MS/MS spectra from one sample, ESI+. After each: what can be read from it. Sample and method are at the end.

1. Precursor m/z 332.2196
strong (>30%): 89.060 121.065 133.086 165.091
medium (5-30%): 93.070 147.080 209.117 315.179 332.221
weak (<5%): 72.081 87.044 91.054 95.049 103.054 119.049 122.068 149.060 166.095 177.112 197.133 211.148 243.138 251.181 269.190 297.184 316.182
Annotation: Best ion formula, uncertain: C18H31NNaO3+. This ion alone may not settle the call. (p = 0.82). tR 3.8 min.
Annotated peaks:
- 93.070 C7H9+
- 121.065 C8H9O+
- 147.080 C10H11O+
- 165.091 C10H13O2+
- 209.117 C12H17O3+
- 211.148 C16H19+
- 332.221 precursor

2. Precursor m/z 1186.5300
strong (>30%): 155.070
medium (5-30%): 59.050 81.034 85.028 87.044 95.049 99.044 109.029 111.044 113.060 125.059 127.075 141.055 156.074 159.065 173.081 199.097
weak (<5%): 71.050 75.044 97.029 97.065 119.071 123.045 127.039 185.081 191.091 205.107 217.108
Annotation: Low-mass fragments fit 159.065 C7H11O4+, 155.070 C8H11O3+, 141.055 C7H9O3+, 127.075 C7H11O2+, 113.060 C6H9O2+, 111.044 C6H7O2+, 109.029 C6H5O2+, 99.044 C5H7O2+, 95.049 C6H7O+, 87.044 C4H7O2+, 85.028 C4H5O2+, 81.034 C5H5O+, 59.050 C3H7O+. tR 5.2 min.

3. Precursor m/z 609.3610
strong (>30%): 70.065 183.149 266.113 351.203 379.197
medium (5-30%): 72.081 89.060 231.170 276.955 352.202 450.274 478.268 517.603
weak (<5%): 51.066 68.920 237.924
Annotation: C29H49N6O8+; most likely C29H48N6O8 as [M+H]+. No structure assigned. (p = 0.72). tR 3.6 min.
Annotated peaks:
- 70.065 C4H8N+
- 72.081 C4H10N+
- 183.149 C10H19N2O+
- 231.170 C11H23N2O3+
- 351.203 C17H27N4O4+
- 379.197 C18H27N4O5+
- 450.274 C27H36N3O3+

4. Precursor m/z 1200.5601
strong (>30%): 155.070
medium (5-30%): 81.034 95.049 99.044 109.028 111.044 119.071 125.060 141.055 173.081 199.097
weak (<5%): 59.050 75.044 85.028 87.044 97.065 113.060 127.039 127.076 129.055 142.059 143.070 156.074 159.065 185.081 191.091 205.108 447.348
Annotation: Low-mass fragments fit 155.070 C8H11O3+, 141.055 C7H9O3+, 125.060 C7H9O2+, 119.071 C5H11O3+, 109.028 C6H5O2+, 95.049 C6H7O+, 81.034 C5H5O+. tR 5.6 min.

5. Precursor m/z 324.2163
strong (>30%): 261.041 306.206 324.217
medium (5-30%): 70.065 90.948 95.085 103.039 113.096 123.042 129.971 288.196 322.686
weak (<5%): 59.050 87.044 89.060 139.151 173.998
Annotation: Best ion formula, uncertain: C18H30NO4+. tR 3.2 min.

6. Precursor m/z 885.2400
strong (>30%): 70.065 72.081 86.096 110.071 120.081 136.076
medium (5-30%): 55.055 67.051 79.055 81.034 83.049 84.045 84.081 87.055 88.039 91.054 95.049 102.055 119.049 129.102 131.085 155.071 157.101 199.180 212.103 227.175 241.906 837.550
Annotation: Low-mass fragments fit 157.101 C12H13+, 155.071 C8H11O3+, 136.076 C8H10NO+, 131.085 C10H11+, 129.102 C6H13N2O+, 120.081 C8H10N+, 110.071 C5H8N3+, 102.055 C4H8NO2+, 95.049 C6H7O+, 91.054 C7H7+, 88.039 C3H6NO2+, 87.055 C3H7N2O+, 86.096 C5H12N+, 84.081 C5H10N+, 84.045 C4H6NO+, 83.049 C5H7O+, 81.034 C5H5O+, 79.055 C6H7+, 72.081 C4H10N+, 70.065 C4H8N+, 55.055 C4H7+. Possible markers: 136.076 (tyrosine immonium), 120.081 (phenylalanine immonium), 110.071 (histidine immonium). tR 4.7 min.

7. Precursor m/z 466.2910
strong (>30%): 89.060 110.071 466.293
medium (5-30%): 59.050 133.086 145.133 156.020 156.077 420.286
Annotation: Best ion formula, uncertain: C24H40N3O6+. (p = 0.74). tR 3.7 min.
Annotated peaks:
- 59.050 C3H7O+
- 110.071 C5H8N3+
- 145.133 C7H17N2O+
- 156.077 C6H10N3O2+
- 420.286 C23H38N3O4+
- 466.293 precursor

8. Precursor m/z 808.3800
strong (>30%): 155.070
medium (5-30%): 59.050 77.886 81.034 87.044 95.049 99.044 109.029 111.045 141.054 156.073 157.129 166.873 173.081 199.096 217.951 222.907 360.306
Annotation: Low-mass fragments fit 155.070 C8H11O3+, 111.045 C6H7O2+, 109.029 C6H5O2+, 99.044 C5H7O2+, 95.049 C6H7O+, 87.044 C4H7O2+, 81.034 C5H5O+, 59.050 C3H7O+. tR 5.2 min.

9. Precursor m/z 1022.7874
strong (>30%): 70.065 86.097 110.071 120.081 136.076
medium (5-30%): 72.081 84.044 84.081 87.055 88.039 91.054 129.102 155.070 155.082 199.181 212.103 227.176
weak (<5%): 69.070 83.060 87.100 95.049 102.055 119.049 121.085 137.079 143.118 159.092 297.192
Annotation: Low-mass fragments fit 155.082 C7H11N2O2+, 155.070 C8H11O3+, 136.076 C8H10NO+, 129.102 C6H13N2O+, 120.081 C8H10N+, 110.071 C5H8N3+, 91.054 C7H7+, 88.039 C3H6NO2+, 87.055 C3H7N2O+, 86.097 C5H12N+, 84.081 C5H10N+, 84.044 C4H6NO+, 72.081 C4H10N+, 70.065 C4H8N+. Possible markers: 136.076 (tyrosine immonium), 120.081 (phenylalanine immonium), 110.071 (histidine immonium). tR 4.5 min.

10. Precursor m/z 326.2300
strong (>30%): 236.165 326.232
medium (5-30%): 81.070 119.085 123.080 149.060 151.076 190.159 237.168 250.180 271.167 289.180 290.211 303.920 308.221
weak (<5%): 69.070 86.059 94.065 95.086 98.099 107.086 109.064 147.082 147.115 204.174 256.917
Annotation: Candidate ion formulas, none certain: C16H33NNaO4+ (score 0.08, explains 65%). Low-mass fragments fit 119.085 C9H11+, 81.070 C6H9+. tR 4.7 min.

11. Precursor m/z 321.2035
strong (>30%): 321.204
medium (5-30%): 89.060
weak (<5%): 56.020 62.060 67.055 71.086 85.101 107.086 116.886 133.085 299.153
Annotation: Low-mass fragments fit 107.086 C8H11+, 89.060 C4H9O2+, 85.101 C6H13+, 71.086 C5H11+, 67.055 C5H7+, 62.060 C2H8NO+. Possible markers: 89.060 (polyethylene glycol unit). tR 5.6 min.

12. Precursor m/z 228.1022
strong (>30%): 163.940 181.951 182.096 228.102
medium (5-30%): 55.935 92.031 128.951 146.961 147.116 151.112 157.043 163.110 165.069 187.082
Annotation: Best ion formula, uncertain: C14H14NO2+. The call may need more than this one scan. tR 3.9 min.

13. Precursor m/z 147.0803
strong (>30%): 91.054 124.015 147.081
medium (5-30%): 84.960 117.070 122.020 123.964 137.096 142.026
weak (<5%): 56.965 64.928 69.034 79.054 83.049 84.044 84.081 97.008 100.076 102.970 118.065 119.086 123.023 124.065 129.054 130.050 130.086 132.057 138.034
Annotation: Losses from the precursor: CO to 119.086, CH2O to 117.070. Low-mass fragments fit 119.086 C9H11+, 117.070 C9H9+, 91.054 C7H7+, 84.081 C5H10N+. Possible markers: 91.054 (benzyl or tropylium). tR 3.8 min.

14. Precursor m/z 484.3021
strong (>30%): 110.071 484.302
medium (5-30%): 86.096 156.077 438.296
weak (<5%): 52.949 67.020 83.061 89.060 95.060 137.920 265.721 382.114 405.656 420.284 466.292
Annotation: C24H42N3O7+; most likely C24H41N3O7 as [M+H]+. No structure assigned. Likely class: Carboxylic acids and derivatives. (p = 0.80). tR 3.5 min.
Possible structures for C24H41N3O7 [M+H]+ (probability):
- CC(CCCCCCCCCC(=O)NC(Cc1cnc[nH]1)C(=O)O)OC1OC(C)C(O)CC1O (in silico), p=11%
- something else, p=89%
Annotated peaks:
- 83.061 C4H7N2+
- 86.096 C5H12N+
- 95.060 C5H7N2+
- 110.071 C5H8N3+
- 156.077 C6H10N3O2+
- 420.284 C23H38N3O4+
- 438.296 C23H40N3O5+
- 466.292 C24H40N3O6+
- 484.302 precursor

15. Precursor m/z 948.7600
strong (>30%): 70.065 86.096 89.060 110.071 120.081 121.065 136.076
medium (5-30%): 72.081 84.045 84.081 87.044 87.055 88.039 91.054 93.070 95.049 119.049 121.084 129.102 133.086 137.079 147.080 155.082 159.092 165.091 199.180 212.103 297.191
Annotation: Low-mass fragments fit 159.092 C10H11N2+, 155.082 C7H11N2O2+, 136.076 C8H10NO+, 133.086 C6H13O3+, 129.102 C6H13N2O+, 121.065 C8H9O+, 120.081 C8H10N+, 110.071 C5H8N3+, 95.049 C6H7O+, 93.070 C7H9+, 91.054 C7H7+, 89.060 C4H9O2+, 88.039 C3H6NO2+, 87.055 C3H7N2O+, 87.044 C4H7O2+, 86.096 C5H12N+, 84.081 C5H10N+, 84.045 C4H6NO+, 72.081 C4H10N+, 70.065 C4H8N+. Possible markers: 136.076 (tyrosine immonium), 133.086 (polyethylene glycol unit), 120.081 (phenylalanine immonium). tR 4.5 min.

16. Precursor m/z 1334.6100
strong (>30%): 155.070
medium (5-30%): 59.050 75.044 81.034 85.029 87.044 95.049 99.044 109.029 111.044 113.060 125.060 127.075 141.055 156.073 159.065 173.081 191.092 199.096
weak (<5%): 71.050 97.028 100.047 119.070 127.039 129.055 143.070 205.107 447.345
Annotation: Low-mass fragments fit 155.070 C8H11O3+, 141.055 C7H9O3+, 127.075 C7H11O2+, 125.060 C7H9O2+, 113.060 C6H9O2+, 111.044 C6H7O2+, 109.029 C6H5O2+, 99.044 C5H7O2+, 95.049 C6H7O+, 87.044 C4H7O2+, 85.029 C4H5O2+, 81.034 C5H5O+, 75.044 C3H7O2+, 59.050 C3H7O+. tR 5.1 min.

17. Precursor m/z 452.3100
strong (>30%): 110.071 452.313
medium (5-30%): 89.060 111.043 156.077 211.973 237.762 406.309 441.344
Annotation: C24H42N3O5+; most likely C24H41N3O5 as [M+H]+. No structure assigned. This scan alone may not settle the call. (p = 0.75). tR 4.2 min.
Possible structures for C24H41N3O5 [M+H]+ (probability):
- O=C(O)CCCCCCCCCCCCCCCCC(=O)NC(Cc1cnc[nH]1)C(=O)O (in silico), p=9%
- O=C(CCCCCCCC1OC1CCCCCCCCO)NC(Cc1cnc[nH]1)C(=O)O (in silico), p=3%
- something else, p=88%
Annotated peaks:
- 110.071 C5H8N3+
- 111.043 C4H5N3O+•
- 156.077 C6H10N3O2+
- 452.313 precursor

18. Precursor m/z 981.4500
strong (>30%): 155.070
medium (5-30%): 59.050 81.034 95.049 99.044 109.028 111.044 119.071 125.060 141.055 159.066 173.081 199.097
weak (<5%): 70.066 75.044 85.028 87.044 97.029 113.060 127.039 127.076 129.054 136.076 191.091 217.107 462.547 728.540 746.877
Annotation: Low-mass fragments fit 155.070 C8H11O3+, 141.055 C7H9O3+, 125.060 C7H9O2+, 119.071 C5H11O3+, 111.044 C6H7O2+, 109.028 C6H5O2+, 95.049 C6H7O+, 81.034 C5H5O+, 59.050 C3H7O+. tR 4.9 min.

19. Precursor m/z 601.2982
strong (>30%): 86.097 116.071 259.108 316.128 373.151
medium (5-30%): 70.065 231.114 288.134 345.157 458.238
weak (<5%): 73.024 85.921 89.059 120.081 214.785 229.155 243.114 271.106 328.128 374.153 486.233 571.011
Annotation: Low-mass fragments fit 116.071 C5H10NO2+, 86.097 C5H12N+, 70.065 C4H8N+. Possible markers: 86.097 (leucine or isoleucine immonium). tR 3.6 min.

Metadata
Organism or sample type: Homo sapiens
Instrument: Q Exactive
Preparation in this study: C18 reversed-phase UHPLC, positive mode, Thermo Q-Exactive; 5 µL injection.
Sample: time: 12:00; method: C18 reversed-phase, positive mode, Q Exactive
Study: SEED - - part 1 Jan 2018
